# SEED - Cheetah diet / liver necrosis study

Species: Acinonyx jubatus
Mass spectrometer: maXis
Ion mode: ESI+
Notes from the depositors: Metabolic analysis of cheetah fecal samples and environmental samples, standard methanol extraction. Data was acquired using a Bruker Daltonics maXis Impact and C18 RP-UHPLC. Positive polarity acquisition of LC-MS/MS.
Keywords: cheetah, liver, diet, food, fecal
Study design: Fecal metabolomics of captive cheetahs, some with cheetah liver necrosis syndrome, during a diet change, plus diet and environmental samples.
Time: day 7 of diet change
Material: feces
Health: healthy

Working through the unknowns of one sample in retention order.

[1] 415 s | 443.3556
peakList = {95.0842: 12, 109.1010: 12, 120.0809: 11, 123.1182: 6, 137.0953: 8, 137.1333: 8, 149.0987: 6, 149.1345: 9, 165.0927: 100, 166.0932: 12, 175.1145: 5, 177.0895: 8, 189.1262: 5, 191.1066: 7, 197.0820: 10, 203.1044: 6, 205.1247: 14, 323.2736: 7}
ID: Small ions: 165.0927 C10H13O2+, 137.1333 C10H17+, 123.1182 C9H15+, 120.0809 C8H10N+, 109.1010 C8H13+.

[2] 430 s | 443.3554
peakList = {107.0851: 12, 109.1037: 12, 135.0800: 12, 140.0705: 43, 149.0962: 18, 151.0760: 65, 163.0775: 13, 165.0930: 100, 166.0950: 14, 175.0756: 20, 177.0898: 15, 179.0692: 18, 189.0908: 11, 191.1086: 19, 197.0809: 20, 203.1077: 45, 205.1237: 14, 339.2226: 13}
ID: Composition C29H47O3+; not identified further. This ion alone may not settle the call.

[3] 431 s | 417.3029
peakList = {107.0864: (9, "C8H11+"), 137.0955: 7, 149.0974: (17, "C10H13O+"), 163.1140: 12, 165.0919: (100, "C10H13O2+"), 166.0955: 11, 175.1140: 8, 177.0921: (17, "C11H13O2+"), 187.1145: 10, 189.0931: 13, 191.1084: (14, "C12H15O2+"), 203.1079: (12, "C13H15O2+"), 205.1236: (22, "C13H17O2+"), 321.2103: 9, 339.2231: 21, 340.2267: 8, 357.2321: 16, 399.2956: 14}
ID: Likely formula C26H40O4 ([M+H]+, ion C26H41O4+). A better scan would help confirm this. Estimated probability 0.76.
Structure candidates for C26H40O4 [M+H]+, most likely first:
- CC(=CCCCCC(C)C(=O)O)CCCC1(C)CCc2c(C)c(O)c(C)c(C)c2O1, p=0.07
- CC(=CCCC(C)CCCC1(C)CCc2c(C)c(O)c(C)c(C)c2O1)CCC(=O)O (in silico), p=0.04
- something else, p=0.89

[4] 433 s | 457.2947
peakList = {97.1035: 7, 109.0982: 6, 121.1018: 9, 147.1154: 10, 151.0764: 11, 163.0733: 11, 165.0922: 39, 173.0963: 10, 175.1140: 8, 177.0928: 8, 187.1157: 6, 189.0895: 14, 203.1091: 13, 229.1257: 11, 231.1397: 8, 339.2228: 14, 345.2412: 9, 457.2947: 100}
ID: Small ions: 121.1018 C9H13+.

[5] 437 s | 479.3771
peakList = {95.0851: (6, "C7H11+"), 109.1005: 2, 137.1335: (4, "C10H17+"), 149.0974: (11, "C10H13O+"), 151.0769: 2, 163.1132: (8, "C11H15O+"), 165.0920: (100, "C10H13O2+"), 166.0945: 9, 175.1127: 4, 177.0925: (10, "C11H13O2+"), 191.1080: (9, "C12H15O2+"), 203.1082: 3, 205.1236: (15, "C13H17O2+"), 219.1385: (4, "C14H19O2+"), 415.3221: (4, "C27H43O3+ loss of C2H8O2"), 425.3480: 3, 443.3567: 11, 444.3541: 3}
ID: [M+H]+ of C29H50O5; a weak lead is Cc1c(C)c2c(c(C)c1O)CCC(C)(CCCC(C)CCCC(C)(O)CCC(O)C(C)(C)O)O2 or something close to it. Estimated probability 0.50.
Structure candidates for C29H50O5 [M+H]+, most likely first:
- Cc1c(C)c2c(c(C)c1O)CCC(C)(CCCC(C)CCCC(C)(O)CCC(O)C(C)(C)O)O2, p=0.05
- CCC(O)C(O)CCC(C)(O)CCCC(C)CCCC1(C)CCc2c(C)c(O)c(C)c(C)c2O1, p=0.05
- Cc1c(C)c2c(c(C)c1O)CCC(C)(CCCC(CO)CCCC(CO)CCCC(C)CO)O2, p=0.04
- something else, p=0.86

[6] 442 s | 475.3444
peakList = {109.1014: (11, "C8H13+"), 137.0950: 14, 149.0952: 12, 151.0770: (9, "C9H11O2+"), 163.1144: 10, 165.0911: (100, "C10H13O2+"), 166.0971: 7, 177.0910: (20, "C11H13O2+"), 189.0924: (10, "C12H13O2+"), 190.1039: 9, 191.1087: 21, 203.1047: 20, 205.1247: 25, 221.1213: 7, 229.1934: 9, 425.3439: 7, 443.3582: 8, 473.3478: 16}
ID: Ion formula probably C29H47O5+. The call may need more than this one scan. Estimated probability 0.54.

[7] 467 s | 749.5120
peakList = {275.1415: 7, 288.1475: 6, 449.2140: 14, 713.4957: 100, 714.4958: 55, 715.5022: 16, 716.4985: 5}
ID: Ranked ion formulas (unconfirmed): C38H74N2O10P+ 0.17.

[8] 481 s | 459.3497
peakList = {95.0862: (6, "C7H11+"), 109.0999: 5, 149.0967: (16, "C10H13O+"), 163.1111: 6, 165.0916: (100, "C10H13O2+"), 166.0958: 13, 177.0910: (17, "C11H13O2+"), 179.1085: 7, 189.1280: (4, "C13H17O+"), 191.1066: (13, "C12H15O2+"), 199.1149: 5, 201.1273: (4, "C14H17O+"), 203.1052: 11, 205.1219: 22, 219.1393: (6, "C14H19O2+"), 413.3426: (11, "C28H45O2+ loss of CH2O2"), 441.3368: (5, "C29H45O3+ loss of H2O"), 457.3549: 15}
ID: Likely formula C29H46O4 ([M+H]+, ion C29H47O4+). Class: Prenol lipids. Estimated probability 0.87.
Structure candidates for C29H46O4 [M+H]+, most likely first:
- CC(=CCCC(C)CCCC(C)CCCC1(C)CCc2c(C)c(O)c(C)c(C)c2O1)C(=O)O (in silico), p=0.13
- Cc1c(C)c2c(c(C=O)c1O)CCC(C)(C(=O)CCC(C)CCCC(C)CCCC(C)C)O2, p=0.10
- something else, p=0.77

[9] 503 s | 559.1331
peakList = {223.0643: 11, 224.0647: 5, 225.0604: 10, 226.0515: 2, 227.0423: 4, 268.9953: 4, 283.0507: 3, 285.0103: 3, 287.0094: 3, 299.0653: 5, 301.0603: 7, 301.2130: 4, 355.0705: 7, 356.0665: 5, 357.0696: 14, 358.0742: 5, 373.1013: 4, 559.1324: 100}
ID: Likely siloxane background ion. A better scan would help confirm this. Estimated probability 0.90.

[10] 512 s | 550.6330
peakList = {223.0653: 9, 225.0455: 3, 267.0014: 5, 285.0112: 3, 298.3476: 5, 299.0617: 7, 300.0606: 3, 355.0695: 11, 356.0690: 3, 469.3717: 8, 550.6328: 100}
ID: Likely siloxane background ion. Estimated probability 0.95.

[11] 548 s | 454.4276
peakList = {85.1005: 5, 93.0692: 7, 95.0866: (8, "C7H11+"), 121.1005: 18, 138.1287: (55, "C9H16N+"), 166.1240: (62, "C10H16NO+"), 167.1263: 6, 184.1347: (61, "C10H18NO2+"), 185.1371: 12, 268.3014: (26, "C18H38N+"), 270.3148: 100, 271.3210: 31, 408.4201: (22, "C27H54NO+ loss of CH2O2"), 409.4263: 12, 436.4176: (22, "C28H54NO2+ loss of H2O"), 437.4192: 8}
ID: Composition C28H56NO3+; not identified further. Estimated probability 1.00.

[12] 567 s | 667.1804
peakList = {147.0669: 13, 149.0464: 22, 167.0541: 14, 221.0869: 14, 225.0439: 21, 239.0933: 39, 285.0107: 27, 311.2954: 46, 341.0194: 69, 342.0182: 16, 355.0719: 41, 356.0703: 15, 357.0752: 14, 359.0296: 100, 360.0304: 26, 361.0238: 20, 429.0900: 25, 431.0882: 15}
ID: Likely siloxane background ion. Estimated probability 0.95.

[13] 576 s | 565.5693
peakList = {281.2950: (20, "C18H37N2+"), 282.2808: (92, "C18H36NO+"), 283.2838: 22, 284.2896: 2, 299.3078: (33, "C18H39N2O+"), 300.3101: 11, 309.3282: (15, "C20H41N2+"), 310.3120: (100, "C20H40NO+"), 311.3158: 22, 312.3163: 3, 327.3384: (27, "C20H43N2O+"), 328.3422: 5, 565.5681: (10, "precursor")}
ID: [M+H]+ of C36H72N2O2; probably N-[2-(hexadecanoylamino)ethyl]octadecanamide, CCCCCCCCCCCCCCCCCC(=O)NCCNC(=O)CCCCCCCCCCCCCCC or a near isomer. Class: Fatty Acyls. Estimated probability 0.73.
Structure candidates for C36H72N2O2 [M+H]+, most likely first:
- N-[2-(hexadecanoylamino)ethyl]octadecanamide, CCCCCCCCCCCCCCCCCC(=O)NCCNC(=O)CCCCCCCCCCCCCCC, p=0.73
- something else, p=0.27

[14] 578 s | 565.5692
peakList = {281.2956: (18, "C18H37N2+"), 282.2811: (100, "C18H36NO+"), 283.2840: 22, 284.2944: 5, 299.3069: (29, "C18H39N2O+"), 300.3110: 5, 301.3118: 1, 309.3279: (14, "C20H41N2+"), 310.3116: (100, "C20H40NO+"), 311.3151: 20, 312.3224: 3, 327.3377: (26, "C20H43N2O+"), 328.3396: 7, 562.4045: 1, 565.5684: (8, "precursor")}
ID: [M+H]+ of C36H72N2O2; probably N-[2-(hexadecanoylamino)ethyl]octadecanamide, CCCCCCCCCCCCCCCCCC(=O)NCCNC(=O)CCCCCCCCCCCCCCC or a near isomer. Estimated probability 0.73.
Structure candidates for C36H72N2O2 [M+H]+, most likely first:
- N-[2-(hexadecanoylamino)ethyl]octadecanamide, CCCCCCCCCCCCCCCCCC(=O)NCCNC(=O)CCCCCCCCCCCCCCC, p=0.73
- something else, p=0.27

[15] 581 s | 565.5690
peakList = {281.2966: (18, "C18H37N2+"), 282.2812: (100, "C18H36NO+"), 283.2845: 21, 284.2877: 2, 299.3066: (23, "C18H39N2O+"), 300.3092: 5, 309.3282: (16, "C20H41N2+"), 310.3121: (96, "C20H40NO+"), 311.3159: 22, 312.3161: 3, 327.3390: (25, "C20H43N2O+"), 328.3412: 6, 565.5678: (6, "precursor")}
ID: [M+H]+ of C36H72N2O2; probably N-[2-(hexadecanoylamino)ethyl]octadecanamide, CCCCCCCCCCCCCCCCCC(=O)NCCNC(=O)CCCCCCCCCCCCCCC or a near isomer. Estimated probability 0.73.
Structure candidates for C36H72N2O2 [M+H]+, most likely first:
- N-[2-(hexadecanoylamino)ethyl]octadecanamide, CCCCCCCCCCCCCCCCCC(=O)NCCNC(=O)CCCCCCCCCCCCCCC, p=0.73
- something else, p=0.27

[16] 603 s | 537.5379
peakList = {223.0675: 9, 281.2942: 14, 282.2812: (100, "C18H36NO+"), 283.2822: 21, 284.2964: (7, "C18H38NO+"), 285.0127: 4, 299.0609: 6, 299.3064: (21, "C18H39N2O+"), 300.3116: 8, 318.7896: 6, 354.8191: 6, 355.0699: 5, 363.7929: 13, 371.1674: 10, 381.8043: 6, 408.7931: 7, 426.8014: 7, 537.5354: (6, "precursor")}
ID: [M+H]+ of C34H68N2O2; a weak lead is N-[2-(hexadecanoylamino)ethyl]hexadecanamide, CCCCCCCCCCCCCCCC(=O)NCCNC(=O)CCCCCCCCCCCCCCC or something close to it. Estimated probability 0.63.
Structure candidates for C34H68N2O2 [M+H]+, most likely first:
- N-[2-(hexadecanoylamino)ethyl]hexadecanamide, CCCCCCCCCCCCCCCC(=O)NCCNC(=O)CCCCCCCCCCCCCCC, p=0.63
- something else, p=0.37

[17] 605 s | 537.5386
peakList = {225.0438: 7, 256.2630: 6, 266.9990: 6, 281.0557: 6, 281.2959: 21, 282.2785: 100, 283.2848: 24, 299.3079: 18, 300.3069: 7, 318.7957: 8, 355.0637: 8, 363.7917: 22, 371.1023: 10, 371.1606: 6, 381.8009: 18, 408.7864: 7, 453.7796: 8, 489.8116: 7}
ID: Composition C34H69N2O2+; not identified further.

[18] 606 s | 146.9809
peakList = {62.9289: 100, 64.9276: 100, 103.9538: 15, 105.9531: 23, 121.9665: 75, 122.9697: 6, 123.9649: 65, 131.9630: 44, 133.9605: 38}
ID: Likely inorganic or metal-containing ion. Estimated probability 0.80.

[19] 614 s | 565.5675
peakList = {281.2943: 9, 282.2796: (93, "C18H36NO+"), 283.2839: 17, 284.2881: 2, 299.3067: (19, "C18H39N2O+"), 300.3143: 5, 309.3282: (14, "C20H41N2+"), 310.3122: (100, "C20H40NO+"), 311.3162: 16, 313.2816: 2, 327.3402: (20, "C20H43N2O+"), 328.3435: 6, 563.3904: 4, 565.5628: (4, "precursor")}
ID: [M+H]+ of C36H72N2O2; probably N-[2-(hexadecanoylamino)ethyl]octadecanamide, CCCCCCCCCCCCCCCCCC(=O)NCCNC(=O)CCCCCCCCCCCCCCC or a near isomer. Estimated probability 0.73.
Structure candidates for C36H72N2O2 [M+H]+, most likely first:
- N-[2-(hexadecanoylamino)ethyl]octadecanamide, CCCCCCCCCCCCCCCCCC(=O)NCCNC(=O)CCCCCCCCCCCCCCC, p=0.73
- something else, p=0.27

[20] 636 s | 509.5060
peakList = {225.2325: 3, 226.2177: (12, "C14H28NO+"), 253.2664: (14, "C16H33N2+"), 254.2047: 4, 254.2496: (96, "C16H32NO+"), 255.2528: 19, 271.2742: 14, 281.2961: (15, "C18H37N2+"), 282.2338: 3, 282.2811: (100, "C18H36NO+"), 283.2827: 21, 299.3059: (20, "C18H39N2O+"), 310.3096: 21, 311.3112: 3, 318.8000: 4, 426.7981: 3, 507.3285: 3, 509.5112: (4, "precursor")}
ID: [M+H]+ of C32H64N2O2; a weak lead is N-[2-(tetradecanoylamino)ethyl]hexadecanamide, CCCCCCCCCCCCCCCC(=O)NCCNC(=O)CCCCCCCCCCCCC or something close to it. Estimated probability 0.50.
Structure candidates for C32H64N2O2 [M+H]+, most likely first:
- N-[2-(tetradecanoylamino)ethyl]hexadecanamide, CCCCCCCCCCCCCCCC(=O)NCCNC(=O)CCCCCCCCCCCCC, p=0.50
- something else, p=0.50

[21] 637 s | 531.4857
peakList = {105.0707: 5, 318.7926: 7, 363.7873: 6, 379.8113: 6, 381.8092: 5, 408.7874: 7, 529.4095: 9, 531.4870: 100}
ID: Composition C32H64N2NaO2+; not identified further. This ion alone may not settle the call.

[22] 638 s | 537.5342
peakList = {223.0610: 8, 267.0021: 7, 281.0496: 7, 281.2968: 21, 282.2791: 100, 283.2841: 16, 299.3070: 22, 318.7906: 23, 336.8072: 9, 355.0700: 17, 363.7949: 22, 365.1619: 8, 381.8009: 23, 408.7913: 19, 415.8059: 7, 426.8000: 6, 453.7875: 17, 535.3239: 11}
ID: [M+H]+ of C34H68N2O2; a weak lead is N-[2-(hexadecanoylamino)ethyl]hexadecanamide, CCCCCCCCCCCCCCCC(=O)NCCNC(=O)CCCCCCCCCCCCCCC or something close to it.

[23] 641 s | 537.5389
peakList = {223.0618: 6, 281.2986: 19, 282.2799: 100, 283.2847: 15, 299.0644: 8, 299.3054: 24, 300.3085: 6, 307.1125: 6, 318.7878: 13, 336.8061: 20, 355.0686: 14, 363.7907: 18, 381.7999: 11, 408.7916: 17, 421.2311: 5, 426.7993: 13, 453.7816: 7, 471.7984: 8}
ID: [M+H]+ of C34H68N2O2; a weak lead is N-[2-(hexadecanoylamino)ethyl]hexadecanamide, CCCCCCCCCCCCCCCC(=O)NCCNC(=O)CCCCCCCCCCCCCCC or something close to it.

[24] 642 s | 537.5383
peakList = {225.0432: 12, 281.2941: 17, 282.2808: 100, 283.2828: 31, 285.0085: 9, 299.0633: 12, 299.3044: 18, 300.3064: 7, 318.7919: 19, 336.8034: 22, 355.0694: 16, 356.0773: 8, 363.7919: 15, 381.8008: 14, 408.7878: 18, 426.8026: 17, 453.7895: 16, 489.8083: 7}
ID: [M+H]+ of C34H68N2O2; a weak lead is N-[2-(hexadecanoylamino)ethyl]hexadecanamide, CCCCCCCCCCCCCCCC(=O)NCCNC(=O)CCCCCCCCCCCCCCC or something close to it. Some main peaks are unassigned, so the spectrum may be mixed.

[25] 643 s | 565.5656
peakList = {281.2921: 12, 282.2801: (100, "C18H36NO+"), 283.2826: 23, 284.2876: 5, 299.3049: 23, 300.3096: 6, 309.3288: (16, "C20H41N2+"), 310.3116: (78, "C20H40NO+"), 311.3143: 21, 312.3252: 5, 327.3382: (21, "C20H43N2O+"), 565.5649: (5, "precursor")}
ID: [M+H]+ of C36H72N2O2; probably N-[2-(hexadecanoylamino)ethyl]octadecanamide, CCCCCCCCCCCCCCCCCC(=O)NCCNC(=O)CCCCCCCCCCCCCCC or a near isomer. Class: Fatty Acyls. Estimated probability 0.73.
Structure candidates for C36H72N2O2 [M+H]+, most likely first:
- N-[2-(hexadecanoylamino)ethyl]octadecanamide, CCCCCCCCCCCCCCCCCC(=O)NCCNC(=O)CCCCCCCCCCCCCCC, p=0.73
- something else, p=0.27
